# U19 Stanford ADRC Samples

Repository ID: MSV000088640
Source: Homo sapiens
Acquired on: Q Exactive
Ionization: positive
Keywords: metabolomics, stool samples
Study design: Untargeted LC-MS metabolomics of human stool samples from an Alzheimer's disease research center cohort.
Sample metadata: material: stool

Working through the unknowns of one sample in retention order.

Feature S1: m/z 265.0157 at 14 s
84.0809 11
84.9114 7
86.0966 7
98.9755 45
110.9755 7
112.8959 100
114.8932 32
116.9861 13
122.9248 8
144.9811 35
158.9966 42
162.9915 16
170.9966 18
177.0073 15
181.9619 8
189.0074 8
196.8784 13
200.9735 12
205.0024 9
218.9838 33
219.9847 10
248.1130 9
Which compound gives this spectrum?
No formula scored well. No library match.

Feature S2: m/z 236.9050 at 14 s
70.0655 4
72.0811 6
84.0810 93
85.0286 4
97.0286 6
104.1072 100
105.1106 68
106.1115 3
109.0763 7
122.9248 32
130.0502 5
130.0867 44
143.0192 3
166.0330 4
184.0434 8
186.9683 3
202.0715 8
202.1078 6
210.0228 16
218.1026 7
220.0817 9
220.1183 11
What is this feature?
No formula scored well. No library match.

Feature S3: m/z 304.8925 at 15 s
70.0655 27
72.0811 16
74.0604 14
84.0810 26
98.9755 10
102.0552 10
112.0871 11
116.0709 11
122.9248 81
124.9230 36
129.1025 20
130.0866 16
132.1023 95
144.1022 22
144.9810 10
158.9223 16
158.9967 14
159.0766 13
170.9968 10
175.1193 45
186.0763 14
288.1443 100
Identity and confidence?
Reads as inorganic or metal-containing ion. This scan alone may not settle the call.

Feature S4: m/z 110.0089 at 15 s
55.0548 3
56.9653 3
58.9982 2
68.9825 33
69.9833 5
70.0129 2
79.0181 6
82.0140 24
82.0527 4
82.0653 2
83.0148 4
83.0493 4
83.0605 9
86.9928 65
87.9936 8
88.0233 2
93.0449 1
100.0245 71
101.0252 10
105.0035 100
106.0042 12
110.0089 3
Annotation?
Likely magnesium adduct ion: MgC3H4NO2+.

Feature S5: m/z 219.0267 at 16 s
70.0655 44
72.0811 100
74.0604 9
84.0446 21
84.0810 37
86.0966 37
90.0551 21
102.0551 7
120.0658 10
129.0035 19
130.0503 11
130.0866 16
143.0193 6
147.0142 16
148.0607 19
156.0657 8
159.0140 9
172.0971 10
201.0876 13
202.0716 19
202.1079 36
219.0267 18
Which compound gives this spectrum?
Low-mass fragments fit 130.0503 C5H8NO3+, 102.0551 C4H8NO2+, 90.0551 C3H8NO2+, 84.0446 C4H6NO+, 74.0604 C3H8NO+, 70.0655 C4H8N+. No formula scored well. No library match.

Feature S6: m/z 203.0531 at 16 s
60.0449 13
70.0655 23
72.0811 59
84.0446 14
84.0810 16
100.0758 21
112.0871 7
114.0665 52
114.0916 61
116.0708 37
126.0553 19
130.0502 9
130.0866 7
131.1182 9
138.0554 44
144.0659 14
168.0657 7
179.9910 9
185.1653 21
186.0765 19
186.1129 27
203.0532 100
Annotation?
Low-mass fragments fit 138.0554 C7H8NO2+, 130.0502 C5H8NO3+, 126.0553 C6H8NO2+, 84.0446 C4H6NO+, 60.0449 C2H6NO+. No formula scored well. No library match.

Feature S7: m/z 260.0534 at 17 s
70.0655 15 C4H8N+ (loss of C2H7O8P)
72.0811 11 C4H10N+ (loss of C2H5O8P)
84.0446 11 C4H6NO+ (loss of C2H9O7P)
84.0810 100 C5H10N+ (loss of CH5O8P)
86.0966 73 C5H12N+ (loss of CH3O8P)
100.0758 13 C5H10NO+ (loss of CH5O7P)
114.0665 10
116.0709 12 C5H10NO2+ (loss of CH5O6P)
128.0709 5 C6H10NO2+ (loss of H5O6P)
129.1025 70
130.0502 7 C5H8NO3+ (loss of CH7O5P)
130.0866 59 C6H12NO2+ (loss of H3O6P)
130.0976 8
132.1022 32
144.0772 5
144.1022 19
147.0767 6
147.1131 70
148.0607 5 C5H10NO4+ (loss of CH5O4P)
171.1493 9
243.1705 9
260.0533 56 precursor
Identity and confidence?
Ion formula probably C6H15NO8P+. This scan alone may not settle the call.

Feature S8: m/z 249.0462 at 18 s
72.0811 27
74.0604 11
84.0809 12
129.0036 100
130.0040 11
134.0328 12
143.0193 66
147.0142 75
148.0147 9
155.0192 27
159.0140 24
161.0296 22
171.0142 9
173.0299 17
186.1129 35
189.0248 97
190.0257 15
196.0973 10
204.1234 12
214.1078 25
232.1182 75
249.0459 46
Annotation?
Losses from the precursor: C2H4O2 to 189.0248. No formula scored well. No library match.

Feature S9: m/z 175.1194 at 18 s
60.0561 37
70.0655 100 C4H8N+ (loss of C2H7N3O2)
72.0811 16 C4H10N+ (loss of C2H5N3O2)
87.0442 7 C4H7O2+ (loss of C2H8N4)
88.0394 5 C3H6NO2+ (loss of C3H9N3)
98.0602 9 C5H8NO+ (loss of CH7N3O)
112.0759 10
113.0711 47 C5H9N2O+ (loss of CH6N2O)
114.0552 14 C5H8NO2+ (loss of CH7N3)
115.0868 23 C5H11N2O+ (loss of CH4N2O)
116.0708 48 C5H10NO2+ (*CCCC(N)C(=O)O)
128.0709 21
128.1073 27
130.0867 8
130.0979 15 C5H12N3O+ (loss of CH3NO)
130.1230 18
140.0710 6
156.1021 11
158.0815 10
158.0925 12 C6H12N3O2+ (loss of NH3)
159.0766 86
175.1194 45 precursor
Identity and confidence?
[M+H]+ of C6H14N4O2, probably Arginine, NC(N)=NCCCC(N)C(=O)O. Likely class: Carboxylic acids and derivatives.
Chance of each structure for C6H14N4O2 [M+H]+: Arginine, NC(N)=NCCCC(N)C(=O)O 89% | something else 11%

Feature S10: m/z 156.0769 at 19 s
70.0655 1
72.0811 10 C4H10N+ (loss of C2N2O2)
81.0449 18 C4H5N2+ (loss of C2H5NO2)
83.0606 3
85.0762 10 C4H9N2+ (loss of C2HNO2)
93.0450 1
95.0604 9 C5H7N2+ (loss of CH3NO2)
96.0638 4
97.0649 1
106.9921 2
110.0715 57 C5H8N3+ (loss of CH2O2)
111.0555 2
111.0748 3
125.0711 2
128.0345 1
128.0821 1
137.0714 3
138.0666 100 C6H8N3O+ (loss of H2O)
138.0914 2
139.0699 7
139.0869 5
156.0770 93 precursor
What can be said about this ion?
Tentatively histidine, NC(Cc1c[nH]cn1)C(=O)O (C6H9N3O2, [M+H]+).
Chance of each structure for C6H9N3O2 [M+H]+: histidine, NC(Cc1c[nH]cn1)C(=O)O 66% | something else 34%

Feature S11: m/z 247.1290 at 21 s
72.0811 65 C4H10N+ (loss of C6H9NO5)
83.0606 14 C4H7N2+ (loss of C6H12O5)
84.0446 41 C4H6NO+ (loss of C6H13NO4)
84.0810 9 C5H10N+ (loss of C5H9NO5)
86.0966 100 C5H12N+ (loss of C5H7NO5)
87.0999 6
102.0551 7 C4H8NO2+ (loss of C6H11NO3)
118.0865 40 C5H12NO2+ (loss of C5H7NO3)
129.1025 16 C6H13N2O+ (loss of C4H6O4)
138.0917 5 C8H12NO+ (loss of C2H7NO4)
148.0607 5 C5H10NO4+ (loss of C5H9NO)
155.1181 5 C8H15N2O+ (loss of C2H4O4)
182.1292 6
183.1133 73 C9H15N2O2+ (loss of CH2O2 + H2O)
184.1167 10
211.1081 5 C10H15N2O3+ (loss of 2 H2O)
228.1345 33
229.1186 38 C10H17N2O4+ (loss of H2O)
229.1377 7
229.1549 6
230.1219 6
247.1287 4 precursor
What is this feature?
C10H19N2O5+; most likely C10H18N2O5 as [M+H]+. No structure assigned. Likely class: Carboxylic acids and derivatives.
Chance of each structure for C10H18N2O5 [M+H]+: Ile-Asp, CCC(C)C(N)C(=O)NC(CC(=O)O)C(=O)O 13% | Leu-Asp, CC(C)CC(N)C(=O)NC(CC(=O)O)C(=O)O 11% | Asp-Ile, CCC(C)C(NC(=O)C(N)CC(=O)O)C(=O)O 7% | something else 69%

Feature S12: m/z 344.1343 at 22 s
70.0655 14 C4H8N+
72.0811 13 C4H10N+
84.0810 51 C5H10N+
86.0966 10 C5H12N+
101.1075 6
116.0708 20 C5H10NO2+
129.1025 100
132.1023 5 C6H14NO2+
136.0760 9 C8H10NO+
143.1182 8
148.0759 9 C9H10NO+ (loss of C6H12O7)
158.0814 10 C7H12NO3+ (loss of C8H10O5)
158.0922 5
165.0549 12 C9H9O3+ (loss of C6H13NO5)
175.1194 13
182.0816 10 C9H12NO3+ (loss of C6H10O5)
183.1497 11
228.1709 10
280.1182 13 C14H18NO5+ (loss of CH2O2 + H2O)
308.1132 16 C15H18NO6+ (loss of 2 H2O)
326.1236 31 C15H20NO7+ (loss of H2O)
327.1270 5
What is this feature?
The ion is C15H22NO8+. Likely class: Carboxylic acids and derivatives.

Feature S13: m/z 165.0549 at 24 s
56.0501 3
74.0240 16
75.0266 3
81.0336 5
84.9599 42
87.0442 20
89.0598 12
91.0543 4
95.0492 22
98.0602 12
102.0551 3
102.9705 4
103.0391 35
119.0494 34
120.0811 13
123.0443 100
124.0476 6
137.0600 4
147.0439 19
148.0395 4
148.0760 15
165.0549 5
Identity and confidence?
Losses from the precursor: H2O to 147.0439, C2H2O to 123.0443, CH2O2 to 119.0494. Low-mass fragments fit 123.0443 C7H7O2+, 95.0492 C6H7O+, 89.0598 C4H9O2+, 87.0442 C4H7O2+. No formula scored well. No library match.

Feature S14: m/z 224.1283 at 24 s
58.0656 2
60.0813 100 C3H10N+ protonated trimethylamine
61.0846 3
70.0655 1
84.0810 2
87.0442 3
93.0700 3
95.0493 2
119.0494 17 C8H7O+ (loss of C4H11NO2)
120.0528 2
121.0651 3
123.0443 43 C7H7O2+ (loss of C5H11NO)
124.0398 2
124.0477 3
138.0554 2
147.0444 27 C9H7O2+ (loss of C3H11NO)
148.0476 3
165.0549 86 C9H9O3+ (*C(Cc1ccc(O)cc1)C(=O)O)
166.0582 9
206.1025 3
209.1287 2
224.1284 83 precursor
Annotation?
[M]+ of C12H18NO3, probably tyrosine betaine, C[N+](C)(C)C(Cc1ccc(O)cc1)C(=O)O. Likely class: Carboxylic acids and derivatives.
Chance of each structure for C12H18NO3 [M]+: tyrosine betaine, C[N+](C)(C)C(Cc1ccc(O)cc1)C(=O)O 74% | something else 26%

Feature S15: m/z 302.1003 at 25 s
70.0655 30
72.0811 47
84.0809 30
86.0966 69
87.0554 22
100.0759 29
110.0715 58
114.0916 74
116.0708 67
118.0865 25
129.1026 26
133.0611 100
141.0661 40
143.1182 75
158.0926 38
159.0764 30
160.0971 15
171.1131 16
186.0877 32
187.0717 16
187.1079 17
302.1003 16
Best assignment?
Ion formula probably C11H21KNO6+. This ion alone may not settle the call.

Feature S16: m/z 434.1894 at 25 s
70.0655 9 C4H8N+
72.0811 24 C4H10N+
84.0810 6 C5H10N+
112.0395 6 C5H6NO2+
112.1122 4 C7H14N+
127.0869 19 C6H11N2O+
129.1388 4 C7H17N2+
151.0868 4 C8H11N2O+
159.0589 4 C6H11N2OS+
169.0974 48 C8H13N2O2+
170.1008 4
183.1131 5 C9H15N2O2+
201.0698 28
235.0572 4
240.1710 5 C12H22N3O2+ (loss of C5H10N2O2S2)
257.1975 5 C12H25N4O2+ (loss of C5H7NO2S2)
272.1426 4 C12H22N3O2S+ (loss of C5H10N2O2S)
306.1310 6 C12H24N3O2S2+ (loss of C5H8N2O2)
323.1573 13 C12H27N4O2S2+ (loss of C5H5NO2)
392.1795 4 C15H30N5O3S2+ (loss of C2H2O)
416.1790 6 C17H30N5O3S2+ (loss of H2O)
434.1894 100 precursor
Which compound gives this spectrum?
C17H32N5O4S2+; most likely C17H31N5O4S2 as [M+H]+. No structure assigned. Likely class: Carboxylic acids and derivatives.

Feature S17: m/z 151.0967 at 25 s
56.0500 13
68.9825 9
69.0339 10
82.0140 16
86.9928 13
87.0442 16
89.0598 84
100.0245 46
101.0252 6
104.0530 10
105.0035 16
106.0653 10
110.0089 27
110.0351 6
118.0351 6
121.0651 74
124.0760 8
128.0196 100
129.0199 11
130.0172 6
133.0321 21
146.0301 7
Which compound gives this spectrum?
The ion is C6H15O4+. Much of the strong signal is not assigned to this ion.

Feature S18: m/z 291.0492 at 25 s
70.0655 26 C4H8N+
72.0811 9 C4H10N+
81.0337 3
84.0810 10 C5H10N+
86.0966 61
87.0998 4
111.0443 7 C6H7O2+ (loss of C4H5KN4O2)
112.0872 10 C5H10N3+ (loss of C5H2KNO4)
127.0869 6 C6H11N2O+ (loss of C4HKN2O3)
130.0866 4
132.1022 32
157.1337 39
158.1371 8
159.0278 9
174.0390 13 C4H6N4O4+•
175.0020 100
176.0049 5
185.1289 10
228.1234 8
237.1598 5
274.1292 6
291.0491 22 precursor
Annotation?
[M+K]+ of C10H12N4O4; a weak lead is Deoxyinosine, O=c1[nH]cnc2c1ncn2C1CC(O)C(CO)O1 or something close to it. This ion alone may not settle the call.

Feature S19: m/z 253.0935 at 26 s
84.0809 11 C5H10N+ (loss of C5H3N3O4)
87.0441 5 C4H7O2+ (loss of C6H6N4O2)
110.0715 8 C5H8N3+ (loss of C5H5NO4)
117.0547 4
120.0808 3
122.0604 3
123.0919 2
124.0759 6 C7H10NO+ (loss of C3H3N3O3)
126.0552 3
126.0664 3
127.0392 3
130.0866 6
136.0622 3
137.0462 100 C5H5N4O+ (loss of C5H8O3)
138.0495 6
148.0759 4 C9H10NO+ (loss of CH3N3O3)
195.1133 10
208.0973 9
222.0739 4
235.1186 4
236.0915 4
253.0935 3 precursor
Annotation?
[M+H]+ of C10H12N4O4; probably Deoxyinosine, O=c1[nH]cnc2c1ncn2C1CC(O)C(CO)O1 or a near isomer. Likely class: Purine nucleosides.
Chance of each structure for C10H12N4O4 [M+H]+: Deoxyinosine, O=c1[nH]cnc2c1ncn2C1CC(O)C(CO)O1 36% | something else 64%

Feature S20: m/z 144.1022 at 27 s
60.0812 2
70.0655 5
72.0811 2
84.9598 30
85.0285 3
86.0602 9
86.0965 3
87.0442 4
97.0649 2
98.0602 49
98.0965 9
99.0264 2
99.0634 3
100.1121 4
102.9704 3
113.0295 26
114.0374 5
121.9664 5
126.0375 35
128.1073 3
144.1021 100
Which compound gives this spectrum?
The ion is C7H14NO2+.

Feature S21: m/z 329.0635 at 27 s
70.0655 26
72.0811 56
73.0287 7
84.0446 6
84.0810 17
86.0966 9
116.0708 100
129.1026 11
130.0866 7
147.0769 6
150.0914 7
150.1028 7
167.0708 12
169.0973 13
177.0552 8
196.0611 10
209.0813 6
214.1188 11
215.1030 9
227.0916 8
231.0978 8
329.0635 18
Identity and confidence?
Low-mass fragments fit 169.0973 C8H13N2O2+, 167.0708 C9H11O3+, 150.1028 C8H12N3+, 150.0914 C9H12NO+, 147.0769 C5H11N2O3+, 130.0866 C6H12NO2+, 129.1026 C6H13N2O+, 116.0708 C5H10NO2+, 86.0966 C5H12N+, 84.0810 C5H10N+, 84.0446 C4H6NO+, 73.0287 C3H5O2+, 72.0811 C4H10N+, 70.0655 C4H8N+. No formula scored well. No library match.

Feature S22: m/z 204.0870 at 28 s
60.0448 14 C2H6NO+ (loss of C6H8O4)
69.0702 8 C5H9+ (loss of C3H5NO5)
70.0655 13 C4H8N+ (loss of C4H6O5)
84.0446 27 C4H6NO+ (loss of C4H8O4)
84.0809 7 C5H10N+ (loss of C3H4O5)
86.0602 9 C4H8NO+ (loss of C4H6O4)
86.0966 33 C5H12N+ (loss of C3H2O5)
90.0550 20 C3H8NO2+ (loss of C5H6O3)
98.0965 10 C6H12N+ (loss of C2H2O5)
102.0551 15 C4H8NO2+ (loss of C4H6O3)
108.0445 19 C6H6NO+ (loss of C2H8O4)
109.0650 8 C7H9O+ (loss of CH5NO4)
118.0864 8 C5H12NO2+ (loss of C3H2O3)
130.0502 64 C5H8NO3+ (loss of C3H6O2)
138.0553 11 C7H8NO2+ (loss of CH6O3)
140.0709 12 C7H10NO2+ (loss of CH2O2 + H2O)
144.0659 13 C6H10NO3+ (loss of C2H4O2)
148.0607 19 C5H10NO4+ (loss of C3H4O)
158.1177 100
159.1206 10
186.0587 20
186.0763 13 C8H12NO4+ (loss of H2O)
Which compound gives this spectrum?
The ion is C8H14NO5+. Likely class: Carboxylic acids and derivatives.
